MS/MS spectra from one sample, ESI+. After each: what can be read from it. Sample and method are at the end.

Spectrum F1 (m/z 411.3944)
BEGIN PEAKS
mz[282.2784]=100
mz[156.1381]=90 C9H18NO+
mz[173.1646]=31 C9H21N2O+
mz[155.1541]=28 C9H19N2+
mz[281.2953]=24 C18H37N2+
mz[299.3052]=18
mz[411.3925]=11 precursor
mz[283.2822]=9
mz[128.1071]=9 C7H14NO+
mz[111.0237]=7
mz[202.2069]=6
mz[85.9051]=6
END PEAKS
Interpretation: C25H51N2O2+; most likely C25H50N2O2 as [M+H]+. No structure assigned. Likely class: Fatty Acyls. It comes off at 177 s.
Candidates for C25H50N2O2 [M+H]+, with the chance of each: CCCCCCCCCCCCCCCC(=O)NCCNC(=O)CCCCCC (in silico), p=0.13; none of these, p=0.87

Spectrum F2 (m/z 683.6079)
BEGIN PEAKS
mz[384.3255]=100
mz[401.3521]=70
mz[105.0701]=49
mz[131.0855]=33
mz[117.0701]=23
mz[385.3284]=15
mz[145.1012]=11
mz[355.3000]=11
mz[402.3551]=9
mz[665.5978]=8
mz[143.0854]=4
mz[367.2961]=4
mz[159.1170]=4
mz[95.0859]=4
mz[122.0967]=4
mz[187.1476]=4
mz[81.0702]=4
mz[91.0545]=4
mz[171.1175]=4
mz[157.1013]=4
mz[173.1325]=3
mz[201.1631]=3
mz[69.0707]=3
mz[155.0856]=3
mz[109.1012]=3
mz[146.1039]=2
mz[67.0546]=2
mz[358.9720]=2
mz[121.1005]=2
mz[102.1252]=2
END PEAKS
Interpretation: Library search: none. No formula scored well. Fragments with one fitting formula: 145.1012 C11H13+, 131.0855 C10H11+, 117.0701 C9H9+, 105.0701 C8H9+. It comes off at 180 s.

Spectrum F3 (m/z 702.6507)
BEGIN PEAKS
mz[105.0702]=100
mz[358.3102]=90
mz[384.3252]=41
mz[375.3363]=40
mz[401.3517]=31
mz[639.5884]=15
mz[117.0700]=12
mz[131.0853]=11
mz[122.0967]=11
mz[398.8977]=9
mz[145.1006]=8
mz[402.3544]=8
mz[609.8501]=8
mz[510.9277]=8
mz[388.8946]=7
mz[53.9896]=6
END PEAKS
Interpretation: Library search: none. Ranked ion formulas (unconfirmed): C42H89NO4P+ 0.13. Fragments with one fitting formula: 122.0967 C8H12N+, 117.0700 C9H9+, 105.0702 C8H9+. It comes off at 205 s.

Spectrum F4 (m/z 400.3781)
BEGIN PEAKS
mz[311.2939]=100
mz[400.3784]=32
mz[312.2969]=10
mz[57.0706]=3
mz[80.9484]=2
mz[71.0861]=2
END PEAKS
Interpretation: C24H50NO3+; most likely C24H50NO3 as [M]+. No structure assigned. It comes off at 357 s.

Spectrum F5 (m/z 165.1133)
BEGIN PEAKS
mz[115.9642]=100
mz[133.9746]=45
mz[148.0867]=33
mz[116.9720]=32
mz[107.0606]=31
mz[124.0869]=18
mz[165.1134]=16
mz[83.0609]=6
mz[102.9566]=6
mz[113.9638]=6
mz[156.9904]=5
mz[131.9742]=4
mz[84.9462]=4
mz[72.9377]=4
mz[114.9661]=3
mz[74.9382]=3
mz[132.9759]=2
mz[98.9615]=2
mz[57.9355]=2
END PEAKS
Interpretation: Composition C8H13N4+; not identified further. A better scan would help confirm this. Some main peaks are unassigned, so the spectrum may be mixed. It comes off at 358 s.

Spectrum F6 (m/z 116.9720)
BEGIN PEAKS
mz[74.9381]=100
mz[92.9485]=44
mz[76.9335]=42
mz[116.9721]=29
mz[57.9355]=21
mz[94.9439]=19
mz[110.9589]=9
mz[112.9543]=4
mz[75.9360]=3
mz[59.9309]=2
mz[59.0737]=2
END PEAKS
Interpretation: Likely inorganic or metal-containing ion. It comes off at 359 s.

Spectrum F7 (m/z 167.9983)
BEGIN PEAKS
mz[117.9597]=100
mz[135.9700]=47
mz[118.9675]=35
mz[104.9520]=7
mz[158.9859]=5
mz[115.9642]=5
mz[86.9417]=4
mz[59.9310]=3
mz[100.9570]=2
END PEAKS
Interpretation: Likely inorganic or metal-containing ion. It comes off at 359 s.

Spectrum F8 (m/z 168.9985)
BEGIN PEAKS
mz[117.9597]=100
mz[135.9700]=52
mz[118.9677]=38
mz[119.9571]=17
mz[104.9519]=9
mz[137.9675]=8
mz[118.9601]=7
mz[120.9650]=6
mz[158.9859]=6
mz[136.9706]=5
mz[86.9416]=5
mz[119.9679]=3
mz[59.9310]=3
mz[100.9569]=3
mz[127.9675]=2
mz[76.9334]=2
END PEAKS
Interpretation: Likely inorganic or metal-containing ion. It comes off at 363 s.

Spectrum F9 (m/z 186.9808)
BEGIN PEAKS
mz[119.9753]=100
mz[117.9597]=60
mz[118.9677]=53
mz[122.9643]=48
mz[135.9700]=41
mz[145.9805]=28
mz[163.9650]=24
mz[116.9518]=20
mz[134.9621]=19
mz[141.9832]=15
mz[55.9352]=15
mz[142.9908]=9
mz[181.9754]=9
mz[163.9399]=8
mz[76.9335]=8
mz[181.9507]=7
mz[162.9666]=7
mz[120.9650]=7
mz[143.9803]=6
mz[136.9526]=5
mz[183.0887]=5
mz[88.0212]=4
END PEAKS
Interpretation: Likely inorganic or metal-containing ion. It comes off at 365 s.

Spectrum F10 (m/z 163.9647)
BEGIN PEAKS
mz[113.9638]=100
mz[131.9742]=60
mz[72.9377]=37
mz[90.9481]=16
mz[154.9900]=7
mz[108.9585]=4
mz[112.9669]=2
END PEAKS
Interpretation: Likely inorganic or metal-containing ion. It comes off at 366 s.

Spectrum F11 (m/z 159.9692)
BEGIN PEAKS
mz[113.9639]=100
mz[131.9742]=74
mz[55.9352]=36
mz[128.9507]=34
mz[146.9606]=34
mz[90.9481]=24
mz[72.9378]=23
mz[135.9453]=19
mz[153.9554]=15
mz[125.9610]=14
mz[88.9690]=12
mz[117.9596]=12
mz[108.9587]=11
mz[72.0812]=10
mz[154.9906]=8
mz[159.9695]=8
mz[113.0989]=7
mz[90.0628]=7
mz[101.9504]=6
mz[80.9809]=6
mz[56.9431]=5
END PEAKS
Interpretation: Likely inorganic or metal-containing ion. It comes off at 590 s.

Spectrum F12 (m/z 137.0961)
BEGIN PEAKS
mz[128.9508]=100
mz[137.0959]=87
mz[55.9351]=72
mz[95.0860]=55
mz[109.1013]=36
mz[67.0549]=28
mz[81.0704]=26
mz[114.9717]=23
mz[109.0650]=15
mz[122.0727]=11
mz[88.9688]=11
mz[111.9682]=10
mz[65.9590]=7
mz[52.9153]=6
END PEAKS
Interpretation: Composition C9H13O+; not identified further. It comes off at 614 s.

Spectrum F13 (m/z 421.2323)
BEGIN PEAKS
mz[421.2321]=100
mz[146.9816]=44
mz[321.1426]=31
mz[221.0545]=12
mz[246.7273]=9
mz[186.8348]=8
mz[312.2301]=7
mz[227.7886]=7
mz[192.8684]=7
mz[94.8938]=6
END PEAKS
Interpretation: [M+Na]+ of C18H39O7P; best candidate, uncertain: Tri(butoxyethyl)phosphate, CCCCOCCOP(=O)(OCCOCCCC)OCCOCCCC. It comes off at 636 s.

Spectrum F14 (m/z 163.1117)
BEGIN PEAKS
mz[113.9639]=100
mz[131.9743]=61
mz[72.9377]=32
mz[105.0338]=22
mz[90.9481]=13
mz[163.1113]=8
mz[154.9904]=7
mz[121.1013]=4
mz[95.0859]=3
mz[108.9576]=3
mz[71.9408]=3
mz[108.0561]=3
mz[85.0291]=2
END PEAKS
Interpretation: Likely inorganic or metal-containing ion. It comes off at 638 s.

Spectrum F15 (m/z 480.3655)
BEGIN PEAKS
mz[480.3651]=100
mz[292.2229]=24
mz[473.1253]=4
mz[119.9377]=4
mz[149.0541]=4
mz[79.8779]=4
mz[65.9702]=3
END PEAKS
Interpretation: Composition C26H51NNaO5+; not identified further. Another ion of the same compound would help confirm this. It comes off at 641 s.

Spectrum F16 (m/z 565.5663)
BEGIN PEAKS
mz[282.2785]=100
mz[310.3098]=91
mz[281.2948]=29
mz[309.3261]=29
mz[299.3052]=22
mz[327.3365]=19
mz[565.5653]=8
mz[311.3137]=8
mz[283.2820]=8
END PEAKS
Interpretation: Composition C36H73N2O2+; not identified further. It comes off at 670 s.

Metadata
Study organism: Rattus norvegicus
MS platform: Q Exactive
This injection: method: wash method
Project: ONR Primary - Stool and Plasma
